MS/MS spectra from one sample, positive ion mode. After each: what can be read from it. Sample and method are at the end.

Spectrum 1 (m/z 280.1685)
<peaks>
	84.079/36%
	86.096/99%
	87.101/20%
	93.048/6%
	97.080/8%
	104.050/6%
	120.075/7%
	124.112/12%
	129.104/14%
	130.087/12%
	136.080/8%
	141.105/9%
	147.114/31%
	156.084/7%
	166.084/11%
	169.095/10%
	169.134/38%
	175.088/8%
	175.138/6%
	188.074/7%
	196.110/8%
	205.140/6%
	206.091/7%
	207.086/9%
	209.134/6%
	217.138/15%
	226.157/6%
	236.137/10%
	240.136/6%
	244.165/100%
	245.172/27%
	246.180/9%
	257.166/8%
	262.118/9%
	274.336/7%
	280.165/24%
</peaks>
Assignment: Small ions: 124.112 C8H14N+, 104.050 C7H6N+, 86.096 C5H12N+. Commonly read as 86.096 (leucine or isoleucine immonium), though other structures fit. Ranked ion formulas (unconfirmed): C11H26N3O3S+ (score 0.08, explains 54%). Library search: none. Retention 58 s.

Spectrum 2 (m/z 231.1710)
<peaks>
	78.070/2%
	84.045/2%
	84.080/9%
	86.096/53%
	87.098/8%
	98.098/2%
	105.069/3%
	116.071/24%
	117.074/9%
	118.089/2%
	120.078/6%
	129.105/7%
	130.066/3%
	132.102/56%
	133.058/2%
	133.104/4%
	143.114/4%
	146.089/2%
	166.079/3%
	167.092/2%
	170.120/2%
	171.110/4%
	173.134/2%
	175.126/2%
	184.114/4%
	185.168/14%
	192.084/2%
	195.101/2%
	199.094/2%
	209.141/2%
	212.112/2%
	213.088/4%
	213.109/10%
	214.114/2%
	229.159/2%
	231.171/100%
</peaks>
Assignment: C11H23N2O3+; most likely C11H22N2O3 as [M+H]+. No structure assigned. This scan alone may not settle the call. Estimated probability 0.78. Retention 58 s.

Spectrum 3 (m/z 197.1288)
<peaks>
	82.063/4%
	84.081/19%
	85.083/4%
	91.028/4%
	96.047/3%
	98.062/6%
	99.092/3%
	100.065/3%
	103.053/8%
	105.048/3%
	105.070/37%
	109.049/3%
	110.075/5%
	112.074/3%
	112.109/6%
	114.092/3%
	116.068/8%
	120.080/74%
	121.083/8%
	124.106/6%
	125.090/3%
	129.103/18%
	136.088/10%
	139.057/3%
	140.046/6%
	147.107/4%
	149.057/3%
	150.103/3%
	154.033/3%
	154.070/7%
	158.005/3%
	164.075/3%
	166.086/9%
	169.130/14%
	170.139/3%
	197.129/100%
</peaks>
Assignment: Mass differences fit CH5N to 166.086. Fragment formulas: 120.080 C8H10N+, 105.070 C8H9+. Ion formula probably C10H17N2O2+. Estimated probability 0.77. Retention 59 s.

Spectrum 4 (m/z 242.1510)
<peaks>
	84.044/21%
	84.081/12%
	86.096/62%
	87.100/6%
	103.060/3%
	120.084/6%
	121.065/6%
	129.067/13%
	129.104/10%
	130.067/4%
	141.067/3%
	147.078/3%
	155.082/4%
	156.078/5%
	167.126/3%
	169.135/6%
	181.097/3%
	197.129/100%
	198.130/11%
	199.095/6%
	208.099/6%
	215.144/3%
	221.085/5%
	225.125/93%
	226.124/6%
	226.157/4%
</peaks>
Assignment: Mass differences fit NH3 to 225.125, CH3NO to 197.129. Fragments: 225.125 C11H17N2O3+, 197.129 C10H17N2O2+, 86.096 C5H12N+. [M+H]+ of C11H19N3O3; a weak lead is CC(C)CC1NC(=O)C(CCC(N)=O)NC1=O or something close to it. Class: Carboxylic acids and derivatives. Estimated probability 0.61. Retention 59 s.
Candidates for C11H19N3O3 [M+H]+, with the chance of each: CC(C)CC1NC(=O)C(CCC(N)=O)NC1=O, p=0.61; 3-(5-butan-2-yl-3,6-dioxopiperazin-2-yl)propanamide, CCC(C)C1NC(=O)C(CCC(N)=O)NC1=O (in silico), p=0.03; none of these, p=0.36

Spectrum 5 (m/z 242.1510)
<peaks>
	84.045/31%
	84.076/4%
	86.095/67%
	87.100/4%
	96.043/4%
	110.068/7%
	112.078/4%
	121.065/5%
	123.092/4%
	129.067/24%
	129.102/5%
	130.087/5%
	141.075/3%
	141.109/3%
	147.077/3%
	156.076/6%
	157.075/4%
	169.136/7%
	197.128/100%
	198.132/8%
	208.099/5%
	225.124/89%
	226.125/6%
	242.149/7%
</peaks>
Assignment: Mass differences fit NH3 to 225.124, CH3NO to 197.128. Fragments: 225.124 C11H17N2O3+, 197.128 C10H17N2O2+, 156.076 C6H10N3O2+, 129.067 C5H9N2O2+, 86.095 C5H12N+, 84.045 C4H6NO+. [M+H]+ of C11H19N3O3; a weak lead is CC(C)CC1NC(=O)C(CCC(N)=O)NC1=O or something close to it. Estimated probability 0.61. Retention 59 s.
Candidates for C11H19N3O3 [M+H]+, with the chance of each: CC(C)CC1NC(=O)C(CCC(N)=O)NC1=O, p=0.61; 3-(5-butan-2-yl-3,6-dioxopiperazin-2-yl)propanamide, CCC(C)C1NC(=O)C(CCC(N)=O)NC1=O (in silico), p=0.03; none of these, p=0.36

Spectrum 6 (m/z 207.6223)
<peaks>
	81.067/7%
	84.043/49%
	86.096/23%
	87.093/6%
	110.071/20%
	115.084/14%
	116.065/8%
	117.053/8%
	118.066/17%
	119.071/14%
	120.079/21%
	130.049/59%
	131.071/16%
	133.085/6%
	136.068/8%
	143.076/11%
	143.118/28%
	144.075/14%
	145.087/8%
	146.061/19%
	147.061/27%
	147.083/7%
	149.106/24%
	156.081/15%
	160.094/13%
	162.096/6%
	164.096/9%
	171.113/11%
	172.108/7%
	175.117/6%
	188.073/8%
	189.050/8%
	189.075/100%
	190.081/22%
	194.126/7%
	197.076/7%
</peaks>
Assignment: No formula scored well. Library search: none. Retention 60 s.

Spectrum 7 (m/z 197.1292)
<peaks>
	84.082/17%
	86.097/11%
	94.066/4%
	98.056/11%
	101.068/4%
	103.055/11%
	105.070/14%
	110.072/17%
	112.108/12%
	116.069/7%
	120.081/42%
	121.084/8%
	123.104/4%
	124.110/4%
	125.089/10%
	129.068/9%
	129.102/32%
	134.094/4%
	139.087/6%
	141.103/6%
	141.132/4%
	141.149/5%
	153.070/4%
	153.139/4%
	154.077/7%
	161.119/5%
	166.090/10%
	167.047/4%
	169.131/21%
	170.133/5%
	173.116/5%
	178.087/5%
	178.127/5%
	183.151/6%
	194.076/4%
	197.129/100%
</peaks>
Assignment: Mass differences fit CO2 to 153.139. C10H17N2O2+; most likely C10H16N2O2 as [M+H]+. No structure assigned. This scan alone may not settle the call. Estimated probability 0.75. Retention 60 s.

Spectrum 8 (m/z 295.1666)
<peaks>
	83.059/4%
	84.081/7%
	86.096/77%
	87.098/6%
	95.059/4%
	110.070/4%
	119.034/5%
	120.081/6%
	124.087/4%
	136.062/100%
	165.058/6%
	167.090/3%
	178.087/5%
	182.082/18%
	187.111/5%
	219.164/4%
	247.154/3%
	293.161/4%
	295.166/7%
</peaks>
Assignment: Peaks explained: 182.082 C9H12NO3+, 120.081 C8H10N+, 86.096 C5H12N+, 84.081 C5H10N+. Likely H-Leu-Tyr-OH, CC(C)CC(N)C(=O)NC(Cc1ccc(O)cc1)C(=O)O or a close isomer (C15H22N2O4, [M+H]+). Class: Carboxylic acids and derivatives. Estimated probability 0.77. Retention 61 s.
Candidates for C15H22N2O4 [M+H]+, with the chance of each: H-Leu-Tyr-OH, CC(C)CC(N)C(=O)NC(Cc1ccc(O)cc1)C(=O)O, p=0.25; Ile-Tyr, CCC(C)C(N)C(=O)NC(Cc1ccc(O)cc1)C(=O)O, p=0.13; none of these, p=0.62

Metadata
Sample origin: Klebsiella pneumoniae
Acquired on: maXis 4G
Material: culture supernatant
Medium: tryptic soy broth
Extract: solid-phase extraction, methanol eluate
Study: AMG Bloom Attack
Accession: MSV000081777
